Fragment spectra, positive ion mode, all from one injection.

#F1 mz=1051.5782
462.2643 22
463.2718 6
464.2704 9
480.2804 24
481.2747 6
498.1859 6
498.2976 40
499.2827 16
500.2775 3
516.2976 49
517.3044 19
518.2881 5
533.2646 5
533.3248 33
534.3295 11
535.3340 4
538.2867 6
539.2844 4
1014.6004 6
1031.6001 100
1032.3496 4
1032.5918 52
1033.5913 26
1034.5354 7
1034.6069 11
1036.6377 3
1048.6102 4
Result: Ion formula probably C54H89N2O14P2+. The call may need more than this one scan. Some main peaks are unassigned, so the spectrum may be mixed. tR 269 s.

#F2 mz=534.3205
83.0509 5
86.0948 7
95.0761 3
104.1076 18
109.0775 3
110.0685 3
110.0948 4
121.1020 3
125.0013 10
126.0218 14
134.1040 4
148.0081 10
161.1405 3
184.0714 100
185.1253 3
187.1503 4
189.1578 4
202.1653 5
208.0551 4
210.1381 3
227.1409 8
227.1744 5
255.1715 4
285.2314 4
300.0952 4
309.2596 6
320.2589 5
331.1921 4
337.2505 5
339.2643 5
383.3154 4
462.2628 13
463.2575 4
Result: Ion formula probably C26H49NO8P+. Class: Glycerophospholipids. Confidence 0.52. tR 343 s.
Peaks:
m/z 463.2575 C26H40O5P+ loss of H9NO3
m/z 462.2628 C22H41NO7P+ loss of C4H8O
m/z 383.3154 C23H43O4+ loss of C3H6NO4P
m/z 320.2589 C20H34NO2+
m/z 309.2596 C23H33+
m/z 125.0013 C2H6O4P+
m/z 104.1076 C5H14NO+
m/z 86.0948 C5H12N+

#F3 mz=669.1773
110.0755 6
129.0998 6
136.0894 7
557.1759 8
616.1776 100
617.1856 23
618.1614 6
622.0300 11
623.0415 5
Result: Candidate ion formulas, none certain: C40H29O10+ (69% of fragment height); C33H33O15+ (69% of fragment height). tR 356 s.

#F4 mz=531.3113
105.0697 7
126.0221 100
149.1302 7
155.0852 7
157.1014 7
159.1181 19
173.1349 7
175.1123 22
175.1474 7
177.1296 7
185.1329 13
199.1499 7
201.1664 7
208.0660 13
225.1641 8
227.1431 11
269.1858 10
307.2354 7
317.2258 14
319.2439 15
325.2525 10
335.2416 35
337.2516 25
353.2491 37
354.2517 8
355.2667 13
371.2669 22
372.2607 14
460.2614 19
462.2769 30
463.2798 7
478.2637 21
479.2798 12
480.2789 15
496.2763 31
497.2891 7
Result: C26H47N2O7S+; most likely C26H43NO7S as [M+NH4]+. No structure assigned. Class: Steroids and steroid derivatives. Confidence 0.77. tR 261 s.
Candidates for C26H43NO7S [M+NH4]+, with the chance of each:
7-oxo-taurodeoxycholate, CC(CCC(=O)NCCS(=O)(=O)O)C1CCC2C3C(=O)CC4CC(O)CCC4(C)C3CC(O)C12C: 0.16
CC(CCC(=O)NCCS(=O)(=O)O)C1CCC23C4C(CC(O)C12C)C1(C)CCC(O)CC1CC43O: 0.03
other: 0.81
Peaks:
m/z 496.2763 C26H42NO6S+ loss of H2O + NH3
m/z 479.2798 C22H43N2O7S+ loss of C4H4
m/z 478.2637 C26H40NO5S+ loss of 2 H2O + NH3
m/z 371.2669 C23H35N2O2+ loss of C3H12O5S
m/z 269.1858 C14H25N2O3+
m/z 227.1431 C16H19O+
m/z 225.1641 C17H21+
m/z 201.1664 C12H25S+
m/z 185.1329 C14H17+
m/z 177.1296 C9H21OS+
m/z 175.1474 C13H19+
m/z 175.1123 C12H15O+
m/z 173.1349 C10H21S+
m/z 159.1181 C12H15+
m/z 157.1014 C12H13+
m/z 155.0852 C12H11+
m/z 126.0221 C2H8NO3S+
m/z 105.0697 C8H9+

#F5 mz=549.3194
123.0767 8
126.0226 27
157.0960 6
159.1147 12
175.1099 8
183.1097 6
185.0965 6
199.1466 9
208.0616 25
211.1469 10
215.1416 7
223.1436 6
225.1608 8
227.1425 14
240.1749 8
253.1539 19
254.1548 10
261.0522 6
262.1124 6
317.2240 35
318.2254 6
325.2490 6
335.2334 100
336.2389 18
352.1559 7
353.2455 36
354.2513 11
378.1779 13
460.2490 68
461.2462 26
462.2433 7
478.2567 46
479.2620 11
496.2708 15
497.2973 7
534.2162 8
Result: Ion formula probably C26H49N2O8S+. This ion alone may not settle the call. Confidence 0.81. tR 231 s.
Peaks:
m/z 496.2708 C26H42NO6S+ loss of 2 H2O + NH3
m/z 461.2462 C25H37N2O4S+ loss of CH12O4
m/z 460.2490 C26H38NO4S+ loss of H11NO4
m/z 317.2240 C16H33N2O2S+
m/z 262.1124 C11H20NO4S+
m/z 253.1539 C13H21N2O3+
m/z 240.1749 C17H22N+
m/z 227.1425 C16H19O+
m/z 225.1608 C12H21N2O2+
m/z 223.1436 C12H19N2O2+
m/z 215.1416 C15H19O+
m/z 211.1469 C16H19+
m/z 199.1466 C15H19+
m/z 185.0965 C13H13O+
m/z 175.1099 C12H15O+
m/z 157.0960 C7H13N2O2+
m/z 126.0226 C2H8NO3S+
m/z 123.0767 C3H11N2O3+

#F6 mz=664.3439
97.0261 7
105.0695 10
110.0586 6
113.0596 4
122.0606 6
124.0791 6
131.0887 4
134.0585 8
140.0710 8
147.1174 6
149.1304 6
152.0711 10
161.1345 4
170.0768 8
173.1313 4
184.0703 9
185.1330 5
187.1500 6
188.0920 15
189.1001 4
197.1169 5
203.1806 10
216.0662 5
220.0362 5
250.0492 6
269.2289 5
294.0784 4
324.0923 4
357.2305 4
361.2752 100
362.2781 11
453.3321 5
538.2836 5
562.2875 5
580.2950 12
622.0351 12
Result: C31H55NO12P+; most likely C31H54NO12P as [M+H]+. No structure assigned. A better scan would help confirm this. Confidence 0.75. tR 373 s.
Candidates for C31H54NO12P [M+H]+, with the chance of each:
CCCCCC=CCC=CCC=CCC=CCCCC(=O)OC(CO)COP(=O)(O)OCCNCC1(O)OCC(O)C(O)C1O (in silico): 0.10
CCCCCC=CCC=CCC=CCC=CCCCC(=O)OCC(O)COP(=O)(O)OCCNCC1(O)OCC(O)C(O)C1O (in silico): 0.04
other: 0.86
Peaks:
m/z 361.2752 C23H37O3+
m/z 294.0784 C17H12NO4+
m/z 269.2289 C20H29+
m/z 220.0362 C7H11NO5P+
m/z 216.0662 C12H10NO3+
m/z 203.1806 C15H23+
m/z 197.1169 C11H17O3+
m/z 188.0920 C8H14NO4+
m/z 187.1500 C14H19+
m/z 185.1330 C14H17+
m/z 173.1313 C13H17+
m/z 152.0711 C8H10NO2+
m/z 147.1174 C11H15+
m/z 140.0710 C7H10NO2+
m/z 134.0585 C8H8NO+
m/z 122.0606 C7H8NO+
m/z 113.0596 C6H9O2+
m/z 110.0586 C6H8NO+
m/z 105.0695 C8H9+

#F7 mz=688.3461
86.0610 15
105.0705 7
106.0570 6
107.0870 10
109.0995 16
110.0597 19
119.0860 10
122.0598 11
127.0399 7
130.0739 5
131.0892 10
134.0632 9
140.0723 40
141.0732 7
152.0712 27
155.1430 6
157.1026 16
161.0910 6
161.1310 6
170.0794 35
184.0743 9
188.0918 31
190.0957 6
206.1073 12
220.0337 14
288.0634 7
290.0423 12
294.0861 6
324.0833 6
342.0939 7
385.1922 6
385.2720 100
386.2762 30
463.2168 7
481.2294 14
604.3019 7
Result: C33H55NO12P+; most likely C33H54NO12P as [M+H]+. No structure assigned. A better scan would help confirm this. Confidence 0.75. tR 372 s.
Candidates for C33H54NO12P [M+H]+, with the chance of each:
CCC=CCC=CCC=CCC=CCC=CCC=CCCC(=O)OC(CO)COP(=O)(O)OCCNCC1(O)OCC(O)C(O)C1O: 0.27
CCC=CCC=CCC=CCC=CCC=CCC=CCCC(=O)OCC(O)COP(=O)(O)OCCNCC1(O)OCC(O)C(O)C1O: 0.24
other: 0.49
Peaks:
m/z 604.3019 C32H47NO8P+ loss of CH8O4
m/z 188.0918 C8H14NO4+
m/z 170.0794 C8H12NO3+
m/z 161.1310 C12H17+
m/z 157.1026 C12H13+
m/z 155.1430 C10H19O+
m/z 152.0712 C8H10NO2+
m/z 127.0399 C6H7O3+
m/z 122.0598 C7H8NO+
m/z 119.0860 C9H11+
m/z 110.0597 C6H8NO+
m/z 109.0995 C8H13+
m/z 107.0870 C8H11+
m/z 105.0705 C8H9+
m/z 86.0610 C4H8NO+

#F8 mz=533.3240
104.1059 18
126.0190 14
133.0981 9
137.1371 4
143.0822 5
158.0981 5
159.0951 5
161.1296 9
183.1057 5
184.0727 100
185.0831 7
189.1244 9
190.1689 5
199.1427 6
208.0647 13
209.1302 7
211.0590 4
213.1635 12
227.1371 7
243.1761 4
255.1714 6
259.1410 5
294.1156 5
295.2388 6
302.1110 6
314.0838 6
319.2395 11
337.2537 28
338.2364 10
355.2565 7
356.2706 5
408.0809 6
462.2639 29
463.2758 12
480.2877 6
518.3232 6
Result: By mass alone: 126.0190 C5H4NO3+, 104.1059 C5H14NO+. Often a marker: 104.1059 (choline); isomers are possible. Candidate ion formulas, none certain: C26H49N2O7S+ (93% of fragment height). tR 326 s.

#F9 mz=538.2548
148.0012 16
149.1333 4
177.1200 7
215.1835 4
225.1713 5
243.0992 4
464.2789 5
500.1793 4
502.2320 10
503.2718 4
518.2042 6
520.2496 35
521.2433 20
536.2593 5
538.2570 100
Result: Precursor loses 2 H2O to 502.2320. By mass alone: 149.1333 C11H17+. tR 298 s.

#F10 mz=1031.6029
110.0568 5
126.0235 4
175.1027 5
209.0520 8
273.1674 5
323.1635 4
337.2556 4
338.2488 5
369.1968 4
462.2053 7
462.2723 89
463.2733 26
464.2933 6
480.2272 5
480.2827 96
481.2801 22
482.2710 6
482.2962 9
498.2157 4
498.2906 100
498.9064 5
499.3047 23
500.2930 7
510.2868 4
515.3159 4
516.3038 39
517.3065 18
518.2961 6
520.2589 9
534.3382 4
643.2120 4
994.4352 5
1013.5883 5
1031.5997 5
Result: Ion formula probably C52H91N2O14S2+. Class: Steroids and steroid derivatives. Confidence 0.76. tR 284 s.
Peaks:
m/z 1031.5997 C52H91N2O14S2+ (precursor)
m/z 1013.5883 C52H89N2O13S2+ loss of H2O
m/z 126.0235 C2H8NO3S+

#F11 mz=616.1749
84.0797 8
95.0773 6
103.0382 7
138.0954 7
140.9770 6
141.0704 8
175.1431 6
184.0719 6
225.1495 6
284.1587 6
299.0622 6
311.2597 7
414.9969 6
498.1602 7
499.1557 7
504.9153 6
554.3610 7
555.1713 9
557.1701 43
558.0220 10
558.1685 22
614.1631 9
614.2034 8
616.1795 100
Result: By mass alone: 141.0704 C11H9+, 103.0382 C4H7O3+, 84.0797 C5H10N+. Often a marker: 84.0797 (lysine or pipecolate immonium); isomers are possible. tR 354 s.

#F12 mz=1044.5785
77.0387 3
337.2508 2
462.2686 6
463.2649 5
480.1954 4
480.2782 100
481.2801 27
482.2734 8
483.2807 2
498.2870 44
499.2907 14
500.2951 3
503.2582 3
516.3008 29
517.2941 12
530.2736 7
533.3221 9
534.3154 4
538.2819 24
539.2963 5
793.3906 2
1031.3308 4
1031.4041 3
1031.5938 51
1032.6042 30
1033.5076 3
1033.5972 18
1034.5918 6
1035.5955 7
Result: Ion formula probably C52H90N3O14S2+. This ion alone may not settle the call. Confidence 0.66. tR 253 s.

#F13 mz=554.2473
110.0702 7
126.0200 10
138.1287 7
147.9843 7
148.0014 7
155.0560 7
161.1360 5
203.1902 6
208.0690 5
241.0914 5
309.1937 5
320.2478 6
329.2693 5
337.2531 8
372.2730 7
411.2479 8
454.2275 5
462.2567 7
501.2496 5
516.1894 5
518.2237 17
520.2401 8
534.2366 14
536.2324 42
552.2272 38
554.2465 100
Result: Precursor loses H2O to 536.2324, HF to 534.2366, 2 H2O to 518.2237. By mass alone: 138.1287 C9H16N+. tR 261 s.

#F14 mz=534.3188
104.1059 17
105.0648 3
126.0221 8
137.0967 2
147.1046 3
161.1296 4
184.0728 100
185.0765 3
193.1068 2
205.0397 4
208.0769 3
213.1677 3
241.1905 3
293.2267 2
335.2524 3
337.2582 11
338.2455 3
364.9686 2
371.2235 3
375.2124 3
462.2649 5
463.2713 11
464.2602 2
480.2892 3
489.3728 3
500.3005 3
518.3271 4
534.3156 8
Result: Tentatively the lipid PC 18:2 (C26H48NO8P, [M+H]+). Confidence 0.56. tR 334 s.
Peaks:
m/z 534.3156 C26H49NO8P+ (precursor)
m/z 462.2649 C22H41NO7P+ loss of C4H8O
m/z 104.1059 C5H14NO+

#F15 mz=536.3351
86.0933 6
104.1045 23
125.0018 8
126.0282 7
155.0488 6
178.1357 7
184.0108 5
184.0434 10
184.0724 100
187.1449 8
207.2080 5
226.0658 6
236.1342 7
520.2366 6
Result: Tentatively the lipid LPC 18:2;O (C26H50NO8P, [M+H]+). Confidence 0.90. tR 349 s.
Peaks:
m/z 155.0488 C11H7O+

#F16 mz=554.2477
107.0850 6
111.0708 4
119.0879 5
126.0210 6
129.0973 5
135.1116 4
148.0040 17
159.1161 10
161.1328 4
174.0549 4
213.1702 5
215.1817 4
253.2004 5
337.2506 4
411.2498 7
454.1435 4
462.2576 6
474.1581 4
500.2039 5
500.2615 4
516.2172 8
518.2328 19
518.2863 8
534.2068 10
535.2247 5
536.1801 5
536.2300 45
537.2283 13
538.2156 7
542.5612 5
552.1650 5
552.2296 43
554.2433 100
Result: By mass alone: 161.1328 C12H17+, 135.1116 C5H15N2O2+. tR 258 s.

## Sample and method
Source: Mus musculus
Mass spectrometer: maXis
Extract: methanol-water (7:3)
Background: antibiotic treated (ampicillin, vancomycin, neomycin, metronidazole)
Material: blood
Treatment: vehicle gavage
Method: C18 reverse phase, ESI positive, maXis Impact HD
Health: healthy
Project: Antibiotic Mice All Tissue
Keywords: Antibiotics, Bile Acids, Mice tissue
Repository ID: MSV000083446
